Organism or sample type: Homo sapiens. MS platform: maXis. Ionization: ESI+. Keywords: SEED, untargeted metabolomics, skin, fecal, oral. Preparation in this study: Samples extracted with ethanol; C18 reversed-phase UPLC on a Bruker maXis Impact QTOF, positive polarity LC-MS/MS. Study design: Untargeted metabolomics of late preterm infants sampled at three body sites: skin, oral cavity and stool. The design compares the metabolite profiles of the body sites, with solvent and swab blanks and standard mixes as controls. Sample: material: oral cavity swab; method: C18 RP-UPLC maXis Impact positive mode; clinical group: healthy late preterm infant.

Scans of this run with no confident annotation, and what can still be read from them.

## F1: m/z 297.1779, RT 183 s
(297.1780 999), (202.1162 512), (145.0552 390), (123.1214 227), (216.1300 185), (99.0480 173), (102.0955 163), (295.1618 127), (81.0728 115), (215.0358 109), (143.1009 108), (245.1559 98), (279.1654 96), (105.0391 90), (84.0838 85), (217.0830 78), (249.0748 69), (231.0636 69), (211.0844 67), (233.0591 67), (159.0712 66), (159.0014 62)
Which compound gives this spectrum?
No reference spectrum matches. No formula scored well. Precursor loses H2O to 279.1654.

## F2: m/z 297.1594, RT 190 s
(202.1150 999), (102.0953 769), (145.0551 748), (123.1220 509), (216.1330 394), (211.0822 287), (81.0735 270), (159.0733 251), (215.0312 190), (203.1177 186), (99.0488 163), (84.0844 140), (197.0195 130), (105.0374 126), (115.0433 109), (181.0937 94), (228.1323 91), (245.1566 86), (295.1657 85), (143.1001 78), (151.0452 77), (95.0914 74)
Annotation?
Ion formula probably C18H21N2O2+. A better scan would help confirm this. Some main peaks are unassigned, so the spectrum may be mixed.

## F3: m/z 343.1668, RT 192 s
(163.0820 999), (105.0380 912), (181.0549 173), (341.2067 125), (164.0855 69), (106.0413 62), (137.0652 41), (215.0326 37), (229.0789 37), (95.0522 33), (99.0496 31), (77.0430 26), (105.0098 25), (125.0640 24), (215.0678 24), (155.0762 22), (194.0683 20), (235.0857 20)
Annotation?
Ion formula probably C19H23N2O4+. A better scan would help confirm this. Some main peaks are unassigned, so the spectrum may be mixed.

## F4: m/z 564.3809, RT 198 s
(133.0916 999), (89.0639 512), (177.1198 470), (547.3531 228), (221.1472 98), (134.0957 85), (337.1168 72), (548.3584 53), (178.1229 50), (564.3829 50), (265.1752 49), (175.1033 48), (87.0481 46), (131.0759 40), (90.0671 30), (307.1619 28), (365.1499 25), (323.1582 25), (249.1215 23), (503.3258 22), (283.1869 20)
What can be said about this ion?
Ion formula probably C28H54NO10+. This spectrum alone may not be enough to confirm it. Some main peaks are unassigned, so the spectrum may be mixed.

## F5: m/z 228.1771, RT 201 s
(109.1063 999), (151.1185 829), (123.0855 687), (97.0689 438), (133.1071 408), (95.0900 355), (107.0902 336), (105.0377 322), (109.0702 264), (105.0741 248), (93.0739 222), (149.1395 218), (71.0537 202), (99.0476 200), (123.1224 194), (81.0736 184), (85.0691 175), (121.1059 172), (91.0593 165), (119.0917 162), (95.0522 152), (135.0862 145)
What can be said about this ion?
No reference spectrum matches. No formula scored well. By mass alone: 149.1395 C5H17N4O+.

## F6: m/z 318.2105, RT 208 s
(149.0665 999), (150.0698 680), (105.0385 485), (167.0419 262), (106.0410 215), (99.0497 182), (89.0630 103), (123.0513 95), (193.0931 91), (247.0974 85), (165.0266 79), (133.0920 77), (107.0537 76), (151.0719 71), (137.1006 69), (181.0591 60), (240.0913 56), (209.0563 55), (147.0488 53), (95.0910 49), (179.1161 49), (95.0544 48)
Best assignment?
Ion formula C19H28NO3+; adduct and structure open. Some main peaks are unassigned, so the spectrum may be mixed.

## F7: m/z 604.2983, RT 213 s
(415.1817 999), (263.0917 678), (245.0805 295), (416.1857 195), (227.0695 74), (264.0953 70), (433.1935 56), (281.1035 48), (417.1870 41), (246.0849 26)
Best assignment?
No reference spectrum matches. Tentative formulas, best first: C28H46NO13+ 0.22.

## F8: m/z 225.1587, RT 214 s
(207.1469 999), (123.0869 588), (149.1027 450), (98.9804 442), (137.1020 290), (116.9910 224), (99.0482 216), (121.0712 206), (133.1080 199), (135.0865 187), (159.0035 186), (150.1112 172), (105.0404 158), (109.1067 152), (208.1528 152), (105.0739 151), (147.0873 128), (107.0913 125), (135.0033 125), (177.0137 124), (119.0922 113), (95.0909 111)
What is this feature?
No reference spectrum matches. No formula scored well. Precursor loses H2O to 207.1469.

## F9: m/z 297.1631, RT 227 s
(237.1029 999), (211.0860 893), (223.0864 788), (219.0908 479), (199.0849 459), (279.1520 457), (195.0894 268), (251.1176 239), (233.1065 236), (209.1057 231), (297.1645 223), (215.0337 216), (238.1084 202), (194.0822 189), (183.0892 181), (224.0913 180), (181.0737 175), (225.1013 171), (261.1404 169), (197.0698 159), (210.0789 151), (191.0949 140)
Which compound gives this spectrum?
Likely formula C18H20N2O2 ([M+H]+, ion C18H21N2O2+).
Peak assignments: m/z 279.1520 C18H19N2O+; m/z 261.1404 C18H17N2+; m/z 251.1176 C16H15N2O+; m/z 237.1029 C15H13N2O+; m/z 233.1065 C16H13N2+; m/z 225.1013 C14H13N2O+; m/z 223.0864 C14H11N2O+; m/z 219.0908 C15H11N2+; m/z 211.0860 C13H11N2O+; m/z 209.1057 C14H13N2+; m/z 199.0849 C12H11N2O+; m/z 197.0698 C12H9N2O+

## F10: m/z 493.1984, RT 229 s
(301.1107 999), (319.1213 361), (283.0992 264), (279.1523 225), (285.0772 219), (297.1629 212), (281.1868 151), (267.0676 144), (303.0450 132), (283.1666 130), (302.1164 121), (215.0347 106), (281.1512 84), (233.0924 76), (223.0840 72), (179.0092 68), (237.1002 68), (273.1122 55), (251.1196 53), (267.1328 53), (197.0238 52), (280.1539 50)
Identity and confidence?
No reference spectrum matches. Tentative formulas, best first: C25H34O8P+ 0.11.

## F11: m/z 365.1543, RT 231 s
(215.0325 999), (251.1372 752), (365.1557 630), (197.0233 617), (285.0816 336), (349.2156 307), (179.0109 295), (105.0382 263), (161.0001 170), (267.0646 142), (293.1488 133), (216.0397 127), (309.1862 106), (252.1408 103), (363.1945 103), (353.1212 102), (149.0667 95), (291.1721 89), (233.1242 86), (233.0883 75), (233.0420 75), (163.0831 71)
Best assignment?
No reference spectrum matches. Tentative formulas, best first: C18H25N2O4S+ 0.13.

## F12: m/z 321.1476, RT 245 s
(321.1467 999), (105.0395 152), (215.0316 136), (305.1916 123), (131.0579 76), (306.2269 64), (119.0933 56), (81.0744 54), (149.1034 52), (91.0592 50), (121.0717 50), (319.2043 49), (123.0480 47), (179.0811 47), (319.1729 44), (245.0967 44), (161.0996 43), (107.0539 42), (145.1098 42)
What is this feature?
Ion formula probably C16H26KO4+. Another ion of the same compound would help confirm this.

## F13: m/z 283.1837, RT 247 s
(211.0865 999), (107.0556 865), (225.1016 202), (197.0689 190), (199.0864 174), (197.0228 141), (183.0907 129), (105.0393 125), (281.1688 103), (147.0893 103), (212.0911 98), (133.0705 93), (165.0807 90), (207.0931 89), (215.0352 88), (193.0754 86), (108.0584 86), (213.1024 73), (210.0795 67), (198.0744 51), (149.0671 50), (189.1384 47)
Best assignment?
Probably not a sample metabolite as such: calcium adduct ion, CaC14H29NO2+.

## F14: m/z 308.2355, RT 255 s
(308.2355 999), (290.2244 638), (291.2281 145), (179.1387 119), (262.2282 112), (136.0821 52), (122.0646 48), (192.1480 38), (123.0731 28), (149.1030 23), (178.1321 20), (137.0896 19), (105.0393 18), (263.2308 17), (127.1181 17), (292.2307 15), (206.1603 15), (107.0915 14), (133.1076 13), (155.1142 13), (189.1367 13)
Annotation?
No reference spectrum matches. Tentative formulas, best first: C17H30N3O2+ 0.58. If right, neutral C17H29N3O2, [M+H]+. Assuming C17H30N3O2+: main product ions: 290.2244 C17H28N3O+, 262.2282 C16H28N3+, 192.1480 C11H18N3+. Precursor loses H2O to 290.2244, CH2O2 to 262.2282.

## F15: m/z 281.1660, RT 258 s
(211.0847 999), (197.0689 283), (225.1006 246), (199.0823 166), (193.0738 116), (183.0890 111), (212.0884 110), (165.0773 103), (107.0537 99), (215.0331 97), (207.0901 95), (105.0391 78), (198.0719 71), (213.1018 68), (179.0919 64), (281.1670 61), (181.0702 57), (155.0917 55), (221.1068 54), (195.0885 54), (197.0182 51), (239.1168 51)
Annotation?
Likely formula C18H20N2O ([M+H]+, ion C18H21N2O+).
Peak assignments: m/z 281.1670 precursor; m/z 239.1168 C15H15N2O+; m/z 225.1006 C14H13N2O+; m/z 221.1068 C15H13N2+; m/z 213.1018 C13H13N2O+; m/z 211.0847 C13H11N2O+; m/z 207.0901 C14H11N2+

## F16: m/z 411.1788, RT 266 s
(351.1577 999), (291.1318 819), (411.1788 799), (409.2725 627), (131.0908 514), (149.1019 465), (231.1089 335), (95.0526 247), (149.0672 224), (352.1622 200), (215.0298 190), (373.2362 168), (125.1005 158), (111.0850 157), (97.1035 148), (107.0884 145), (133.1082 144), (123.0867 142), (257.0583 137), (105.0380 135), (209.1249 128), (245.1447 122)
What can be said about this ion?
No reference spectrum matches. No formula scored well. Precursor loses C2H4O2 to 351.1577.

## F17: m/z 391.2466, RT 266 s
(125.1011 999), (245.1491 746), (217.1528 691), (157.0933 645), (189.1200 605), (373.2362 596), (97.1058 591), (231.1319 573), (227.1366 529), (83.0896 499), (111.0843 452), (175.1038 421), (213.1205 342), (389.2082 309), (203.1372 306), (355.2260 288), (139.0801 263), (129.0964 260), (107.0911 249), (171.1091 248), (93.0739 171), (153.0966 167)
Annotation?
Ion formula probably C21H36NaO5+. Another ion of the same compound would help confirm this. Some main peaks are unassigned, so the spectrum may be mixed.

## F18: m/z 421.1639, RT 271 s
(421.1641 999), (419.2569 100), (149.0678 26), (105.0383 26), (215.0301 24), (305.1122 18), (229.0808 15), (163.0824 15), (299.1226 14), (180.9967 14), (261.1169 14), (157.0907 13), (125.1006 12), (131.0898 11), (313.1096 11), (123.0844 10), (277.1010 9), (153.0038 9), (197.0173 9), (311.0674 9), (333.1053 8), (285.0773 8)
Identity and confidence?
Ion formula probably C23H26NaO6+. Another ion of the same compound would help confirm this.

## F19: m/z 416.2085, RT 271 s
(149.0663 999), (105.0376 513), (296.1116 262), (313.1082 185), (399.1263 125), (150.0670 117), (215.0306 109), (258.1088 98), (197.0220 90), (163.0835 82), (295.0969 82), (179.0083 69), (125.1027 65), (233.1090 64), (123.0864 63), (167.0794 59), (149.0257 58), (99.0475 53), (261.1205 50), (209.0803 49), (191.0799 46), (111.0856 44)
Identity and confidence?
Ion formula probably C23H30NO6+. Another ion of the same compound would help confirm this. Some main peaks are unassigned, so the spectrum may be mixed.

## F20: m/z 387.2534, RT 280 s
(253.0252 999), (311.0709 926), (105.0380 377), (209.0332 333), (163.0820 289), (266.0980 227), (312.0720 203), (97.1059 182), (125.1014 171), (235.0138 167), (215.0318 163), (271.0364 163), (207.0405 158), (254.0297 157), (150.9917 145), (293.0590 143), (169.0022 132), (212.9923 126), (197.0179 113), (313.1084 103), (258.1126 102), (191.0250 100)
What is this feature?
Ion formula C24H35O4+; adduct and structure open. A better scan would help confirm this. Some main peaks are unassigned, so the spectrum may be mixed.

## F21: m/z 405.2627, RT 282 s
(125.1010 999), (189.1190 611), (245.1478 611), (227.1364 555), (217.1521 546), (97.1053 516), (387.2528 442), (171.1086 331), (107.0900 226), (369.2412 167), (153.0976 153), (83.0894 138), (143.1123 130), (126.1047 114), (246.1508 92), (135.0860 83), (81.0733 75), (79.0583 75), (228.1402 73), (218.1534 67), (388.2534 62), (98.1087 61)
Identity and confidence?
Ion formula probably C24H37O5+. A better scan would help confirm this. Some main peaks are unassigned, so the spectrum may be mixed.

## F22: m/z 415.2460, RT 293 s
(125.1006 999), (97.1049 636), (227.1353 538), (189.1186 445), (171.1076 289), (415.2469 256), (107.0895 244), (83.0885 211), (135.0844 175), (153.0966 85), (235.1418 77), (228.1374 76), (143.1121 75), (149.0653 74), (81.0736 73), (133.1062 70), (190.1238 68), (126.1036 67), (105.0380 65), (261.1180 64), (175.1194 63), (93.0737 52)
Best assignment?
Ion formula probably C23H36NaO5+. Another ion of the same compound would help confirm this. Some main peaks are unassigned, so the spectrum may be mixed.
